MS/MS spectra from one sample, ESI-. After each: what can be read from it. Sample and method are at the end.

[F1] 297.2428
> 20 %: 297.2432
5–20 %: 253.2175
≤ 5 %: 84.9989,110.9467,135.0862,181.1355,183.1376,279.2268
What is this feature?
Ion formula probably C18H33O3-. (p = 0.73). Observed at 1.6 min. Collision energy 25.
Peak assignments: 297.2432 precursor | 253.2175 C16H29O2-

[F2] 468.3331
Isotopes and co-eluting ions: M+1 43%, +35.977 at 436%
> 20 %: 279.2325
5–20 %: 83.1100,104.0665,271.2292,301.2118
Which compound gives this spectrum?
Probably CAR 18:2, C25H45NO4, as [M+HCOO]-. (p = 0.81). Observed at 1.7 min. Collision energy 25.
Peak assignments: 279.2325 C18H31O2-

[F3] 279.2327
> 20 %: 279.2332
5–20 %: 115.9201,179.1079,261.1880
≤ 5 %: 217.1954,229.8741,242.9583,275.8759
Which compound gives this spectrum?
Ion formula probably C18H31O2-. A better scan would help confirm this. The spectrum may be mixed. Observed at 1.4 min. Collision energy 25.

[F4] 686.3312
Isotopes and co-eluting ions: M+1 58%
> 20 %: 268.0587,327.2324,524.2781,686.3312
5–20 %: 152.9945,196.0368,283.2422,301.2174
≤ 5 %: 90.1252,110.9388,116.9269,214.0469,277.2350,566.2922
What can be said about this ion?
Ion formula probably C33H53NO12P-. (p = 0.69). Observed at 1.6 min. Collision energy 25.
Peak assignments: 686.3312 precursor | 524.2781 C27H43NO7P- | 327.2324 C22H31O2- | 301.2174 C20H29O2- | 283.2422 C21H31- | 268.0587 C8H15NO7P- | 196.0368 C9H8O5-•
Ranked candidates for C33H54NO12P [M-H]-: 32% CCC=CCC=CCC=CCC=CCC=CCC=CCCC(=O)OCC(O)COP(=O)(O)OCCNCC1(O)OCC(O)C(O)C1O | 27% CCC=CCC=CCC=CCC=CCC=CCC=CCCC(=O)OC(CO)COP(=O)(O)OCCNCC1(O)OCC(O)C(O)C1O | 41% other

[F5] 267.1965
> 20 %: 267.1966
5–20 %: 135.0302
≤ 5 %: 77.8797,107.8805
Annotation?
Ion formula probably C16H27O3-. Observed at 1.6 min. Collision energy 25.

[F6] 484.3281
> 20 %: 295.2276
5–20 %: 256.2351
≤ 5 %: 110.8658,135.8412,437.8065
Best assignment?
A weak lead: CAR 18:2;O, C25H45NO5, [M+HCOO]-. (p = 0.53). Observed at 1.6 min. Collision energy 25.
Peak assignments: 295.2276 C18H31O3-

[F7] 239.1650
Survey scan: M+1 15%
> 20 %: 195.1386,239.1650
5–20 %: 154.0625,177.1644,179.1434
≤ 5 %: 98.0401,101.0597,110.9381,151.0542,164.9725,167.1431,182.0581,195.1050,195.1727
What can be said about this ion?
Neutral losses: C2H4O2 to 179.1434. Formula candidates: C14H23O3- 0.75. The first would be C14H24O3 as [M-H]-. Assuming C14H23O3-: fragments: 195.1386 C12H19O2-, 179.1434 C12H19O-, 177.1644 C13H21-. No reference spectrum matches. Observed at 1.5 min. Collision energy 25.

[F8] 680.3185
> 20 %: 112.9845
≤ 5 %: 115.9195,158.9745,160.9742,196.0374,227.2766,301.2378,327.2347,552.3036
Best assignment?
Composition C32H52NNaO11P-; not identified further. Another ion of the same compound would help confirm this. Observed at 1.6 min. Collision energy 25.

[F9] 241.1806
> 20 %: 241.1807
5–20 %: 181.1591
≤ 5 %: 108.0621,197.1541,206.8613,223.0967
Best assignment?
Neutral losses: C2H4O2 to 181.1591. Formula candidates: C14H25O3- 0.37. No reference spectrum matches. Observed at 1.7 min. Collision energy 25.

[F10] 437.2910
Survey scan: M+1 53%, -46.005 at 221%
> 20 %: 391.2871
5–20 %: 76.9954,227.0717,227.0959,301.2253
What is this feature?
Composition C25H41O6-; not identified further. A better scan would help confirm this. Observed at 1.6 min. Collision energy 25.

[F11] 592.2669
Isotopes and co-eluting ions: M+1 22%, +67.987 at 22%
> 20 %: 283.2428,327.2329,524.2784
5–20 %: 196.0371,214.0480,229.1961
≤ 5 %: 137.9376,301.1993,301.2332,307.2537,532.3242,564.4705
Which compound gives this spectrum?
A weak lead: LPE 22:6, C27H44NO7P, [M-H+HCOONa]-. Another ion of the same compound would help confirm this. (p = 0.62). Observed at 1.7 min. Collision energy 25.
Peak assignments: 524.2784 C27H43NO7P- | 327.2329 C22H31O2- | 283.2428 C21H31- | 229.1961 C17H25-

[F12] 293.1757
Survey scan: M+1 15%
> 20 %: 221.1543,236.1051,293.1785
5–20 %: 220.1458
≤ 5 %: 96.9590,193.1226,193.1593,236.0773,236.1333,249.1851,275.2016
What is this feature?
Formula candidates: C17H25O4- 0.90. Assuming C17H25O4-: assigned ions: 221.1543 C14H21O2-, 193.1593 C13H21O-. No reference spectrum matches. Observed at 1.5 min. Collision energy 25.

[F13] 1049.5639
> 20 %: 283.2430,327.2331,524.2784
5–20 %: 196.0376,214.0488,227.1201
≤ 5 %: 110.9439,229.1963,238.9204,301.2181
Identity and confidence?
Ion formula probably C54H87N2O14P2-. Likely class: Glycerophospholipids. (p = 0.80). Observed at 1.7 min. Collision energy 25.
Peak assignments: 229.1963 C17H25- | 214.0488 C5H13NO6P- | 196.0376 C5H11NO5P-

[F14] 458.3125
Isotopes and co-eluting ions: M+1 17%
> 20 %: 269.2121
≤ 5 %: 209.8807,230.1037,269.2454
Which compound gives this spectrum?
A weak lead: CAR 16:1;O, C23H43NO5, [M+HCOO]-. (p = 0.64). Observed at 1.5 min. Collision energy 25.
Peak assignments: 269.2121 C16H29O3- | 230.1037 C10H16NO5-

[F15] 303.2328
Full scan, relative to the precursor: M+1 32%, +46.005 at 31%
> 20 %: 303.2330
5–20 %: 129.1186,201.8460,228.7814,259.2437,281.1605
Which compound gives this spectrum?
Ion formula probably C20H31O2-. Observed at 1.5 min. Collision energy 25.

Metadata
Organism or sample type: Mus musculus
MS platform: Thermo Q Exactive Plus Orbitrap
Method: negative mode, reversed phase C18
Treatment: 24 h fasting then N-acetylcysteine
Time: 3 h NAC
Genotype: wild type
Material: liver
This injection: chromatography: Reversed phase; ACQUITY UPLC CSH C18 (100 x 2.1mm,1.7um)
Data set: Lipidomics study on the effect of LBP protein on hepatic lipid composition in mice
